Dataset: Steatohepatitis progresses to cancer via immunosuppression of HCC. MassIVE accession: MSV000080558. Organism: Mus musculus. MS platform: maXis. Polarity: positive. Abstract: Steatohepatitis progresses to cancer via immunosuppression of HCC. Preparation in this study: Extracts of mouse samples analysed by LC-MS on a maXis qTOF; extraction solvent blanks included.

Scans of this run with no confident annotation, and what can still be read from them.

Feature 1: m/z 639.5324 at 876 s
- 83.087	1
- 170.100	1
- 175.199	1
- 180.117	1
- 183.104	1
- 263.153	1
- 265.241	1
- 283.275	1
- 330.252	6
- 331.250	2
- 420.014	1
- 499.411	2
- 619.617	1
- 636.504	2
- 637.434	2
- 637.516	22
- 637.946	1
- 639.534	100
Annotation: Tentative composition C40H72NaO4+. This ion alone may not settle the call.

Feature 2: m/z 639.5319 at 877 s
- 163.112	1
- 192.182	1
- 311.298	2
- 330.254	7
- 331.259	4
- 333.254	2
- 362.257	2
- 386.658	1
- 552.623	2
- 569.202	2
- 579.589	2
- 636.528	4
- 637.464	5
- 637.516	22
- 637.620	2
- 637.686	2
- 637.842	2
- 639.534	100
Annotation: Tentative composition C40H72NaO4+. This ion alone may not settle the call.

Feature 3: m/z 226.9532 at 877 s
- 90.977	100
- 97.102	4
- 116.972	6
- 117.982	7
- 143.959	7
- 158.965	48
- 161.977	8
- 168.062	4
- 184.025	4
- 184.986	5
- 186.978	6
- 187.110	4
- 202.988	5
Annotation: Likely inorganic or metal-containing ion. Estimated probability 0.80.

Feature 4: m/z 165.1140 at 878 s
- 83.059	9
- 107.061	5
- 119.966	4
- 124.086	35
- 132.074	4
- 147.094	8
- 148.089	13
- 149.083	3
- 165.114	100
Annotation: The ion is C8H13N4+. A better scan would help confirm this. Estimated probability 0.98.
Assigned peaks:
165.114 C8H13N4+ precursor
149.083 C7H9N4+
124.086 C6H10N3+
107.061 C6H7N2+

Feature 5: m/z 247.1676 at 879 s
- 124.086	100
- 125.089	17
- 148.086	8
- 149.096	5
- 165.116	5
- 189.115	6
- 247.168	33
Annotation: The ion is C12H19N6+. A better scan would help confirm this. Estimated probability 0.97.
Assigned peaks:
247.168 C12H19N6+ precursor
189.115 C10H13N4+
148.086 C8H10N3+
124.086 C6H10N3+

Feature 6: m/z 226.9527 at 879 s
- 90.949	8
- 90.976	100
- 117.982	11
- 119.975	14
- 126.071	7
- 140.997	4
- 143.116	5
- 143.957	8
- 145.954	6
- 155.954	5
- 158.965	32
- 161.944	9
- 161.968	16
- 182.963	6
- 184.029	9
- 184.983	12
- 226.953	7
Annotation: Likely inorganic or metal-containing ion. Estimated probability 0.80.

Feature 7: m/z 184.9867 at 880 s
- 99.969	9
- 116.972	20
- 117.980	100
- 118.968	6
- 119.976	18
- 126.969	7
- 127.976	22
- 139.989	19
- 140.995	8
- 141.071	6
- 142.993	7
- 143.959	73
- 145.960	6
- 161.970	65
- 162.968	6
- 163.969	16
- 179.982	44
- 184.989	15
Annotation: Likely inorganic or metal-containing ion. Estimated probability 0.80.

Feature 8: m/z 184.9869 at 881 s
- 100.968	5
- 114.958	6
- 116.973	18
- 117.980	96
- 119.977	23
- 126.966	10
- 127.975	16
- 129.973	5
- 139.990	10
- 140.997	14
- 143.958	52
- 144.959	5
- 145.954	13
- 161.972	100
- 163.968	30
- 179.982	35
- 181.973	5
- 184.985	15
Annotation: Likely inorganic or metal-containing ion. Estimated probability 0.80.

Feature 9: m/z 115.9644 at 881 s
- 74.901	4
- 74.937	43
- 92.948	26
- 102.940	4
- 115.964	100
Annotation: Likely inorganic or metal-containing ion. Estimated probability 0.80.

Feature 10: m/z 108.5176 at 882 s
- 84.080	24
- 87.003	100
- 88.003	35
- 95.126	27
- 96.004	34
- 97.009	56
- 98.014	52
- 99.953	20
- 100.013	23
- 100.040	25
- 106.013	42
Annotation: Formula: undetermined. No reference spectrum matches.

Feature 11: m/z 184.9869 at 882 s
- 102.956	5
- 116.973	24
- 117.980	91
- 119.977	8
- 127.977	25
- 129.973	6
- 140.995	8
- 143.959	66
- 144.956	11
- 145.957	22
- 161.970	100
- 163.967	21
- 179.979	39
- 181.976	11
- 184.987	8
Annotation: Likely inorganic or metal-containing ion. Estimated probability 0.80.

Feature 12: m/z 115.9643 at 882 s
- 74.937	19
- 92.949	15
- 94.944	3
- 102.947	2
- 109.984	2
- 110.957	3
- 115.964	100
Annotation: Likely inorganic or metal-containing ion. Estimated probability 0.80.

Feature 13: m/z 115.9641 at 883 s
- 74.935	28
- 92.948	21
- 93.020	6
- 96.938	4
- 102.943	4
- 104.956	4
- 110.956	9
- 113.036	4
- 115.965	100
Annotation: Likely inorganic or metal-containing ion. Estimated probability 0.80.

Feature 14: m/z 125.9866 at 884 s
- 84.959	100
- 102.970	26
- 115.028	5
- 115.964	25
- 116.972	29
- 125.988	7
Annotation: Likely inorganic or metal-containing ion. Estimated probability 0.80.

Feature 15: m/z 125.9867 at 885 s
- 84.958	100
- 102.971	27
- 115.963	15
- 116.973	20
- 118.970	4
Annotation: Likely inorganic or metal-containing ion. Estimated probability 0.80.

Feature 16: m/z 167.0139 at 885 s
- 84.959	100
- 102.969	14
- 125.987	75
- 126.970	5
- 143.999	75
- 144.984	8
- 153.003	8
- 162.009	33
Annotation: Probably not a sample metabolite as such: manganese adduct ion, MnC6H10NO+. Estimated probability 0.63.

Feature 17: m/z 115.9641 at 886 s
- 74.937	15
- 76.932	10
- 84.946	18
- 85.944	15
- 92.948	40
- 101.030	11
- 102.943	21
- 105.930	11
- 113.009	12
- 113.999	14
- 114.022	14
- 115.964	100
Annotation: Likely inorganic or metal-containing ion. A better scan would help confirm this. Estimated probability 0.78.

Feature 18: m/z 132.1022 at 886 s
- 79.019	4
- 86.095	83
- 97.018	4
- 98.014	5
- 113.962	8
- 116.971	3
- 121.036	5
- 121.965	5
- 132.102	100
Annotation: The ion is C6H14NO2+. A better scan would help confirm this.

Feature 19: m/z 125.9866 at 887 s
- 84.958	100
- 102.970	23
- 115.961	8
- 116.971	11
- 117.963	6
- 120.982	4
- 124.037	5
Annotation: Likely inorganic or metal-containing ion. Estimated probability 0.80.

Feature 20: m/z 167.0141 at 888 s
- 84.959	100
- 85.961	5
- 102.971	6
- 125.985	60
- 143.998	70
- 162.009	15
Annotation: Likely inorganic or metal-containing ion. Estimated probability 0.80.

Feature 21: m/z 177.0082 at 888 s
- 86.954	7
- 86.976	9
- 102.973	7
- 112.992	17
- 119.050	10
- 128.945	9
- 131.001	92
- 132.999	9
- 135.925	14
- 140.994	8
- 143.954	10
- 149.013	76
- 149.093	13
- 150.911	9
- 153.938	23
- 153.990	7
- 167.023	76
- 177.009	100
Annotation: Likely metal adduct ion. A better scan would help confirm this. Estimated probability 0.95.

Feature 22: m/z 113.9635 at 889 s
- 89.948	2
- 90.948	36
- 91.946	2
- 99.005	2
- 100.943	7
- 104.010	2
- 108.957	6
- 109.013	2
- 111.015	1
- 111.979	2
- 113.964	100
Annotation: Likely inorganic or metal-containing ion. Estimated probability 0.80.

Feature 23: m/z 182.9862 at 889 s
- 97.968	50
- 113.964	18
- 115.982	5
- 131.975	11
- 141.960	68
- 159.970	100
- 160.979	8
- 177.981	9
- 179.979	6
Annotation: Likely inorganic or metal-containing ion. Estimated probability 0.80.

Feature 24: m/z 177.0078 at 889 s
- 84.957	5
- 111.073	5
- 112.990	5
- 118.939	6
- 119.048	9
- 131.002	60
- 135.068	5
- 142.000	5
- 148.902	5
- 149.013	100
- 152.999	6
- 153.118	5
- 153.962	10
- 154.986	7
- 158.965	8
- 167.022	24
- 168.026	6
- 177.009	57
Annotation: Likely metal adduct ion. Estimated probability 0.97.

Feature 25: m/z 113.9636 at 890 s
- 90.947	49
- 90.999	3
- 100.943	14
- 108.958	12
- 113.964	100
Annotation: Likely inorganic or metal-containing ion. Estimated probability 0.80.
